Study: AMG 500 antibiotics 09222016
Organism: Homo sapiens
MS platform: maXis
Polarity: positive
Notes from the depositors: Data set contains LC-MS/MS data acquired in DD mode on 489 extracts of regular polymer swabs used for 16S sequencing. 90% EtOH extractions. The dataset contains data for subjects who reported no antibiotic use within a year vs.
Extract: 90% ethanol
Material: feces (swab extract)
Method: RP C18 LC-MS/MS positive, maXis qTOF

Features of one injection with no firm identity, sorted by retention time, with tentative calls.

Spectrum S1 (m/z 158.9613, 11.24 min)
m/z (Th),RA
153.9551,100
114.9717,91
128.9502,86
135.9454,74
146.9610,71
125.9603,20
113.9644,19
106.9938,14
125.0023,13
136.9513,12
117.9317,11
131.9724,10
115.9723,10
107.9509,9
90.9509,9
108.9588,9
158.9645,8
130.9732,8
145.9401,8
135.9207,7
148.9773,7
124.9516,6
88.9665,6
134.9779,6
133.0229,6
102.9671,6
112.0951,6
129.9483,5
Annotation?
Reads as inorganic or metal-containing ion.

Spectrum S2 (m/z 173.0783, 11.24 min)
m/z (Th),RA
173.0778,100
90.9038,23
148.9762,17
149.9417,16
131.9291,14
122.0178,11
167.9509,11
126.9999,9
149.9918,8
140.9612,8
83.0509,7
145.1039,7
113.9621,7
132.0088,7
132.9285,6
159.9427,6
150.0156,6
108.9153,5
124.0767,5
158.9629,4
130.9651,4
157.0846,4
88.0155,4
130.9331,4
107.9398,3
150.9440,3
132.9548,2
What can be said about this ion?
Best ion formula, uncertain: C6H14NaO4+. A better scan would help confirm this.

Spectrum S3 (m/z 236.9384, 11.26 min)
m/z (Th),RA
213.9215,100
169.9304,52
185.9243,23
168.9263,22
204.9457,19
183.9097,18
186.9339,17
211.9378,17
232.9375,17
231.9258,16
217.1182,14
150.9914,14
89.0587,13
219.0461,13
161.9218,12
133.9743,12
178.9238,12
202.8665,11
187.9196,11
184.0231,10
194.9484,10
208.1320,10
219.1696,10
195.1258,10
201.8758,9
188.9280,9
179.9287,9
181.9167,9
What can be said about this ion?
Reads as inorganic or metal-containing ion.

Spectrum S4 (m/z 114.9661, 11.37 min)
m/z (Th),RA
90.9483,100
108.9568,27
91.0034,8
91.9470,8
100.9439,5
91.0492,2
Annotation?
Reads as inorganic or metal-containing ion.

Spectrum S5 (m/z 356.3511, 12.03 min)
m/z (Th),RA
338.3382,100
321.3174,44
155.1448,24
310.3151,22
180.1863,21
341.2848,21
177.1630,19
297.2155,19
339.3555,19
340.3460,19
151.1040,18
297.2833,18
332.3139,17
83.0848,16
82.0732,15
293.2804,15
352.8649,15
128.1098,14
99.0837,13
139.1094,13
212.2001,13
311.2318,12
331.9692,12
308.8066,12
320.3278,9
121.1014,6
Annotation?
The ion is C22H46NO2+. A better scan would help confirm this.

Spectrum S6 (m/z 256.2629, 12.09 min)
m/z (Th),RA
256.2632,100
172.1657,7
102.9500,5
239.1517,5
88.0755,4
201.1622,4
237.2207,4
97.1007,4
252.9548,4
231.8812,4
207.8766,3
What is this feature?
The ion is C16H34NO+. A better scan would help confirm this.

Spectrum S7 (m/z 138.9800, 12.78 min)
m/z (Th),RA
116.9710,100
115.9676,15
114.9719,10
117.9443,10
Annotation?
Reads as inorganic or metal-containing ion.

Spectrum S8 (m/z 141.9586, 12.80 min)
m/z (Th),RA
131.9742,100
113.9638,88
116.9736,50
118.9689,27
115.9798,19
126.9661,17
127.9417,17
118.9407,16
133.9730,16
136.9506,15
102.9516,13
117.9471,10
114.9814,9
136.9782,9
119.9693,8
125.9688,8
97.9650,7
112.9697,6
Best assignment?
Reads as inorganic or metal-containing ion.

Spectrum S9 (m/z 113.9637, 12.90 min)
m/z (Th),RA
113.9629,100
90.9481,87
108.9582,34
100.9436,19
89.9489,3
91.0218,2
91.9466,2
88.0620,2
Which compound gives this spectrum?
Reads as inorganic or metal-containing ion.

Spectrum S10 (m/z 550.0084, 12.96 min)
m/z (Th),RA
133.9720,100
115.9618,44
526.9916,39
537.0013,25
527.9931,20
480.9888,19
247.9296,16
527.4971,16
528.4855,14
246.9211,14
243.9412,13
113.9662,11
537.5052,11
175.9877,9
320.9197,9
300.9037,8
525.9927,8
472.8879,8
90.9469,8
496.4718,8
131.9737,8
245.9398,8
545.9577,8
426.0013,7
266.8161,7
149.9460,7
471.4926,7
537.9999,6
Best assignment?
Reads as inorganic or metal-containing ion.
